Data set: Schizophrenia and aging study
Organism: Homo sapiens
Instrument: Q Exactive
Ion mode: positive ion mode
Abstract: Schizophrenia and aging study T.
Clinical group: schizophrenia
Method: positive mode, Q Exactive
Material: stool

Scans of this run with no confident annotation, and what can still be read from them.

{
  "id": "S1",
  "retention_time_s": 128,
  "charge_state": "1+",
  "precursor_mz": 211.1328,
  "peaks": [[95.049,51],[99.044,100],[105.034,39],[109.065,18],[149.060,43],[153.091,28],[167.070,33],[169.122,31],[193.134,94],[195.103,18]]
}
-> Ion C12H19O3+, likely [M+H]+ of C12H18O3; structure open.
Peak assignments: 95.049 C6H7O+; 99.044 C5H7O2+; 105.034 C7H5O+; 109.065 C7H9O+; 149.060 C9H9O2+ (C3H10O lost); 153.091 C9H13O2+ (C3H6O lost); 167.070 C9H11O3+ (C3H8 lost); 169.122 C10H17O2+ (C2H2O lost); 195.103 C11H15O3+ (CH4 lost)

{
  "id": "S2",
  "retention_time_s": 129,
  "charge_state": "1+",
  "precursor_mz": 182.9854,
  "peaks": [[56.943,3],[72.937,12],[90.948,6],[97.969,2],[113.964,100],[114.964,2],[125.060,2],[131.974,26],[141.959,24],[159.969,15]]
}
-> Likely inorganic or metal-containing ion.

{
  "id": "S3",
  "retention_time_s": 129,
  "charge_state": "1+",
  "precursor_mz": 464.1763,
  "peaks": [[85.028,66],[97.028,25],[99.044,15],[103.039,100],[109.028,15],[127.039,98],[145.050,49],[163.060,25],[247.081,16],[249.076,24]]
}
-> Tentatively COc1cc(OC2OC(COC(=O)CC(C)(O)CC(=O)O)C(O)C(O)C2O)ccc1O or a related isomer (C19H26O12, [M+NH4]+).
Peak assignments: 85.028 C4H5O2+; 97.028 C5H5O2+; 99.044 C5H7O2+; 103.039 C4H7O3+; 109.028 C6H5O2+; 127.039 C6H7O3+; 145.050 C6H9O4+; 163.060 C6H11O5+; 247.081 C10H15O7+; 249.076 C13H13O5+
Candidates for C19H26O12 [M+NH4]+, with the chance of each: COc1cc(OC2OC(COC(=O)CC(C)(O)CC(=O)O)C(O)C(O)C2O)ccc1O, p=0.28; something else, p=0.72

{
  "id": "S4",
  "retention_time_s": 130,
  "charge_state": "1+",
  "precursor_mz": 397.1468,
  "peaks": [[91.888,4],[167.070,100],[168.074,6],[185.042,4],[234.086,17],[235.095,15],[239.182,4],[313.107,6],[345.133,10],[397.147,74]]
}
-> Tentatively Dihydrosyringin, COc1cc(CCCO)cc(OC)c1OC1OC(CO)C(O)C(O)C1O or a related isomer (C17H26O9, [M+Na]+). This scan alone may not settle the call.
Peak assignments: 167.070 C9H11O3+; 185.042 C6H10NaO5+; 234.086 C11H15NaO4+•; 235.095 C11H16NaO4+; 397.147 C17H26NaO9+ precursor
Candidates for C17H26O9 [M+Na]+, with the chance of each: Dihydrosyringin, COc1cc(CCCO)cc(OC)c1OC1OC(CO)C(O)C(O)C1O, p=0.35; something else, p=0.65

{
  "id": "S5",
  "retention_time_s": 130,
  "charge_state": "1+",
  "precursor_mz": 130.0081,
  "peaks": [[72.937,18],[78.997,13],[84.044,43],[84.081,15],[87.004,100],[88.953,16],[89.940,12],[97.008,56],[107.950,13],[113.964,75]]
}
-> No confident formula. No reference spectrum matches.

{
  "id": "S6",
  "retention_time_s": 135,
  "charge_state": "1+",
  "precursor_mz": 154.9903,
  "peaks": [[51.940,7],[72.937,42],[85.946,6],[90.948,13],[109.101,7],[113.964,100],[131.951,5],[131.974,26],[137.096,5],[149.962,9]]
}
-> Likely inorganic or metal-containing ion.

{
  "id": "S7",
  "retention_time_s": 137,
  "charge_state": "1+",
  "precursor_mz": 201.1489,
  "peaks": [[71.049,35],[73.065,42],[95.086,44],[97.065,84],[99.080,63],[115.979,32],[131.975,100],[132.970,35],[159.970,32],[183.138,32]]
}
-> Ion C11H21O3+, likely [M+H]+ of C11H20O3; structure open.
Peak assignments: 71.049 C4H7O+; 73.065 C4H9O+; 95.086 C7H11+; 97.065 C6H9O+; 99.080 C6H11O+; 183.138 C11H19O2+ (H2O lost)

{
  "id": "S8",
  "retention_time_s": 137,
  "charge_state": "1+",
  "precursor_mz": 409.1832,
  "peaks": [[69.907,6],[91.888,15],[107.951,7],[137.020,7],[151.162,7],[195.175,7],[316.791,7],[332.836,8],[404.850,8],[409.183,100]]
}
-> Ion formula probably C19H30NaO8+. This scan alone may not settle the call.
